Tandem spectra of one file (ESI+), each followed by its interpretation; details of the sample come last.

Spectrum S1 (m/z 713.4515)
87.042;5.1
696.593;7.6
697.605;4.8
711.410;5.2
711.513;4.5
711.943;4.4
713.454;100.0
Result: Ion formula probably C36H66NaO12+. This ion alone may not settle the call. Retention time: 490 s.

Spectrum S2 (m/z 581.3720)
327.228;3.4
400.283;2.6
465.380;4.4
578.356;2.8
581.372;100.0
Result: Ion formula probably C30H54NaO9+. This ion alone may not settle the call. Retention time: 499 s.

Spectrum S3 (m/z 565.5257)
95.088;14.5
97.104;15.4
107.088;13.3
121.103;22.5 C9H13+
135.119;35.1 C10H15+
149.136;25.6
163.150;15.5 C12H19+
181.162;13.0 C12H21O+
247.245;52.9 C18H31+
248.248;15.2
265.257;100.0 C18H33O+
266.260;20.7
529.503;18.1 C36H65O2+ (loss of 2 H2O)
562.377;15.0
Result: Composition C36H69O4+; not identified further. This scan alone may not settle the call. Retention time: 501 s.

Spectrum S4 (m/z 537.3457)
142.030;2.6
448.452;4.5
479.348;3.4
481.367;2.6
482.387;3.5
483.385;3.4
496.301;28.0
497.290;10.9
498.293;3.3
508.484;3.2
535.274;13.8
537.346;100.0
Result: Ion formula probably C28H50NaO8+. This ion alone may not settle the call. Retention time: 503 s.

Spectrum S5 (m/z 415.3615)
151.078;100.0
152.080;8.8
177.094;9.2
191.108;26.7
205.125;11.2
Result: Likely formula C28H46O2 ([M+H]+, ion C28H47O2+). Much of the strong signal is not assigned to this ion. Retention time: 508 s.

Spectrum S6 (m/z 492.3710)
128.958;7.5
292.191;45.1 C15H27NNaO3+
293.198;13.1
421.331;14.9
492.372;100.0 C27H51NNaO5+ (precursor)
Result: Likely formula C27H51NO5 ([M+Na]+, ion C27H51NNaO5+). Class: Carboxylic acids and derivatives. Retention time: 513 s.

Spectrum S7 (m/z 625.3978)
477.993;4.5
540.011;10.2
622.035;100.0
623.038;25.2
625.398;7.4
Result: Ion formula probably C34H57O10+. This spectrum alone may not be enough to confirm it. Much of the strong signal is not assigned to this ion. Retention time: 517 s.

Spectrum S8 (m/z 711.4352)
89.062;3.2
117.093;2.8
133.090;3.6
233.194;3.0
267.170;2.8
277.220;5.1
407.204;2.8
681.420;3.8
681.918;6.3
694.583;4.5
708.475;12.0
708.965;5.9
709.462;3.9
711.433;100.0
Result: Small ions: 117.093 C6H13O2+, 89.062 C4H9O2+. No formula scored well. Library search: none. Retention time: 528 s.

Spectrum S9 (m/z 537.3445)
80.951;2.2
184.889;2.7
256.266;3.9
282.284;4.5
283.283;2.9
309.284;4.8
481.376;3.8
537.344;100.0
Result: Composition C28H50NaO8+; not identified further. This ion alone may not settle the call. Retention time: 533 s.

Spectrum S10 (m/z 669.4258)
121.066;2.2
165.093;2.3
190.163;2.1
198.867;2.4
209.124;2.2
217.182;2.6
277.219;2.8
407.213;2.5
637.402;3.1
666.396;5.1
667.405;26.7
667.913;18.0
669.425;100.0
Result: Ion formula probably C34H62NaO11+. This ion alone may not settle the call. Retention time: 533 s.

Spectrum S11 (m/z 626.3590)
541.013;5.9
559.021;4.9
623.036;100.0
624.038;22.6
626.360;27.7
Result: Ion formula probably C32H52NO11+. This scan alone may not settle the call. Much of the strong signal is not assigned to this ion. Retention time: 542 s.

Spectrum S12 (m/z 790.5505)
254.214;0.7 C15H28NO2+
255.219;0.5
790.550;100.0 C45H77NO8P+ (precursor)
Result: Ion formula probably C45H77NO8P+. This scan alone may not settle the call. Retention time: 544 s.
Ranked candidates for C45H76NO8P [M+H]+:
CCC=CCC=CCC=CCC=CCCCCC(=O)OCC(O)COP(=O)(O)OCCNC(=O)CCCCCCCCC=CCC=CCC=CCCCCC, p=0.10
something else, p=0.90

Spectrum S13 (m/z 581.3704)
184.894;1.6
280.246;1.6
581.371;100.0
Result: Ion formula probably C40H45N4+. This scan alone may not settle the call. Retention time: 548 s.

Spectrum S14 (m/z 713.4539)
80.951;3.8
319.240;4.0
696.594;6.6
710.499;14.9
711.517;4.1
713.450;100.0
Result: Ion formula probably C36H66NaO12+. This ion alone may not settle the call. Retention time: 553 s.

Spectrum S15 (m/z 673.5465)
145.103;6.4 C11H13+
149.136;9.0
227.146;5.7 C16H19O+
245.158;20.2
309.261;48.6 C23H33+
310.268;9.2
337.258;26.8
338.263;5.5
355.267;100.0 C24H35O2+
356.271;33.6
357.280;7.9 C24H37O2+
358.282;6.7
670.425;62.6
671.428;22.5
Result: Ion formula probably C42H73O6+. Class: Steroids and steroid derivatives. Retention time: 561 s.

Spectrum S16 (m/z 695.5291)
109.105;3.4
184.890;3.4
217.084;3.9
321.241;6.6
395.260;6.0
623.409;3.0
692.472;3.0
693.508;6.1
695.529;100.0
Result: Ion formula probably C42H72NaO6+. This scan alone may not settle the call. Retention time: 561 s.

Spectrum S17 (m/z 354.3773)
184.890;5.4
284.299;60.6 C18H38NO+ (loss of C5H10)
285.300;8.8
354.376;100.0 C23H48NO+ (precursor)
Result: Likely formula C23H47NO ([M+H]+, ion C23H48NO+). Class: Fatty Acyls. Retention time: 562 s.
Ranked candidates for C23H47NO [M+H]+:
amylamine-C18:0, CCCCCCCCCCCCCCCCCC(=O)NCCCCC, p=0.30
N-(3-methylbutyl)octadecanamide, CCCCCCCCCCCCCCCCCC(=O)NCCC(C)C, p=0.14
CCCCCNC(=O)CCCCCCCCCCCCCCC(C)C (in silico), p=0.05
CCCCCCCCCCCCCCCCCC(=O)NCC(C)CC (in silico), p=0.04
something else, p=0.47

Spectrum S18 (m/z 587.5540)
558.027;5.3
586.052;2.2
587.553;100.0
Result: Reads as inorganic or metal-containing ion. This scan alone may not settle the call. Retention time: 562 s.

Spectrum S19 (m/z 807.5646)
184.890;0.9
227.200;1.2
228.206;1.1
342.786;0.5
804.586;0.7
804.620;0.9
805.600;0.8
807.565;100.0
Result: Composition C44H80NaO11+; not identified further. This ion alone may not settle the call. Retention time: 566 s.

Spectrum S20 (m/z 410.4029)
210.224;13.6 C14H28N+
228.235;100.0 C14H30NO+ (loss of C12H22O)
229.238;13.8
Result: Composition C26H52NO2+; not identified further. This scan alone may not settle the call. Retention time: 567 s.

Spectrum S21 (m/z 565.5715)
281.299;16.7 C18H37N2+
282.283;100.0 C18H36NO+
283.286;16.8
299.309;26.4 C18H39N2O+
300.310;6.9
309.330;16.1 C20H41N2+
310.315;97.7 C20H40NO+
311.320;23.1
312.322;4.1
327.340;27.8 C20H43N2O+
565.574;7.4 C36H73N2O2+ (precursor)
Result: Likely N-[2-(hexadecanoylamino)ethyl]octadecanamide, CCCCCCCCCCCCCCCCCC(=O)NCCNC(=O)CCCCCCCCCCCCCCC or a close isomer (C36H72N2O2, [M+H]+). Retention time: 567 s.
Ranked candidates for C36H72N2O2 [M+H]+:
N-[2-(hexadecanoylamino)ethyl]octadecanamide, CCCCCCCCCCCCCCCCCC(=O)NCCNC(=O)CCCCCCCCCCCCCCC, p=0.73
something else, p=0.27

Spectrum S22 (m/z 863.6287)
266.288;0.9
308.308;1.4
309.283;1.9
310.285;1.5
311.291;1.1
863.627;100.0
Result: Tentatively the lipid Hex2Cer 34:1;O2 (C46H87NO13, [M+H]+). The selected precursor is its M+1 isotope peak. Retention time: 568 s.

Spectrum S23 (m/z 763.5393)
227.202;0.7 C14H27O2+
228.208;1.8
587.551;0.7 C39H71O3+ (loss of C3H5NaO7)
761.581;0.6
763.537;100.0 C42H76NaO10+ (precursor)
Result: Tentatively CCCCCCCCCCCC(=O)OCCOCCOCCOCCOCCOCCOCCOCCOc1ccc(CCCCCCCC)cc1 or a related isomer (C42H76O10, [M+Na]+). This ion alone may not settle the call. Retention time: 569 s.

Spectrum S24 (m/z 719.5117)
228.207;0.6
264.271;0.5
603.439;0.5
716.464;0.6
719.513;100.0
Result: Composition C40H72NaO9+; not identified further. This ion alone may not settle the call. Retention time: 572 s.

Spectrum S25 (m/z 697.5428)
215.186;6.5
243.175;5.2 C17H23O+
243.214;5.1 C18H27+
321.242;7.7 C20H33O3+
321.259;9.1 C24H33+
323.260;15.2 C20H35O3+
339.273;13.8 C24H35O+
340.276;4.6
414.303;49.7
415.306;15.9
680.598;10.0
681.602;6.3
695.527;28.4
697.543;100.0 C44H73O6+ (precursor)
Result: Ion formula probably C44H73O6+. This ion alone may not settle the call. Retention time: 576 s.

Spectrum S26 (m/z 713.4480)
147.123;2.7
158.082;3.1
187.150;1.8 C14H19+
240.164;2.0
321.262;2.7 C24H33+
339.270;2.6
414.305;13.1
415.306;4.2
416.323;2.9
417.324;1.8 C23H45O6+
427.332;2.0
429.334;4.5 C26H46NaO3+
711.534;1.9
713.449;100.0 C36H66NaO12+ (precursor)
Result: Ion formula probably C36H66NaO12+. This ion alone may not settle the call. Retention time: 586 s.

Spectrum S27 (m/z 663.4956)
89.061;3.3
128.033;2.8 C3H7NNaO3+
226.952;2.6
284.813;6.5
421.270;7.6 C21H38N2NaO5+
576.472;6.7 C35H62NO5+ (loss of CH6NNaO2)
577.469;3.6
624.397;5.7
625.419;3.5
627.433;4.2
628.446;2.3
645.492;4.7 C36H66N2NaO6+ (loss of H2O)
646.502;3.0
663.494;100.0 C36H68N2NaO7+ (precursor)
Result: Tentatively Topostin D (D640), CCCCCCCCCCCCCC(CC(=O)NCC(=O)NC(CO)C(=O)O)OC(=O)CCCCCCCCCCCC(C)C or a related isomer (C36H68N2O7, [M+Na]+). Class: Carboxylic acids and derivatives. This scan alone may not settle the call. Retention time: 591 s.
Ranked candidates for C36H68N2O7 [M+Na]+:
CC(C)CCCCCCCCCCCC(=O)OC(CCCCCCCCCCC(C)C)CC(=O)NCC(=O)NC(CO)C(=O)O, p=0.30
Topostin D (D640), CCCCCCCCCCCCCC(CC(=O)NCC(=O)NC(CO)C(=O)O)OC(=O)CCCCCCCCCCCC(C)C, p=0.10
NAGlySer 15:0/16:0, CCCCCCCCCCCCCCC(=O)OC(CCCCCCCC)CCCCCCC(=O)NCC(=O)NC(CO)C(=O)O, p=0.04
CC(C)CCCCCCCCCCCC(CC(=O)NCC(=O)NC(CO)C(=O)O)OC(=O)CCCCCCCCCCC(C)C (in silico), p=0.03
something else, p=0.53

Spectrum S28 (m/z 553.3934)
263.200;6.0 C15H28NaO2+
313.183;100.0
314.187;20.3
315.183;4.1
550.632;13.9
551.635;6.0
553.394;46.6 C30H58NaO5S+ (precursor)
Result: Ion formula probably C30H58NaO5S+. Retention time: 592 s.
Ranked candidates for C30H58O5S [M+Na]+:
Didodecyl 3,3'-sulphinylbispropionate, CCCCCCCCCCCCOC(=O)CC[S+]([O-])CCC(=O)OCCCCCCCCCCCC, p=0.37
something else, p=0.63

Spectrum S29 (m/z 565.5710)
200.958;6.2
236.240;9.9 C16H30N+
281.295;18.6 C18H37N2+
282.282;100.0 C18H36NO+
283.284;11.7
299.308;17.2 C18H39N2O+
309.328;11.4 C20H41N2+
310.313;83.2 C20H40NO+
311.318;20.3
327.342;29.1 C20H43N2O+
565.579;6.4
Result: Likely N-[2-(hexadecanoylamino)ethyl]octadecanamide, CCCCCCCCCCCCCCCCCC(=O)NCCNC(=O)CCCCCCCCCCCCCCC or a close isomer (C36H72N2O2, [M+H]+). Retention time: 593 s.
Ranked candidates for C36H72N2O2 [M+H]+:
N-[2-(hexadecanoylamino)ethyl]octadecanamide, CCCCCCCCCCCCCCCCCC(=O)NCCNC(=O)CCCCCCCCCCCCCCC, p=0.73
something else, p=0.27

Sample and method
Source: Homo sapiens
Acquired on: maXis
Preparation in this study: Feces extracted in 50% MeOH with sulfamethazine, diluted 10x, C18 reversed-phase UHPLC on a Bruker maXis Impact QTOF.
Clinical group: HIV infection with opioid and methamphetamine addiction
Extract: 50% methanol
Treatment: with buffer
Method: C18 RP-UHPLC, Bruker maXis Impact
Material: feces
Data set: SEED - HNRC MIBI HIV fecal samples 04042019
Tags: CMI, SEED, HIV, fecal, Human
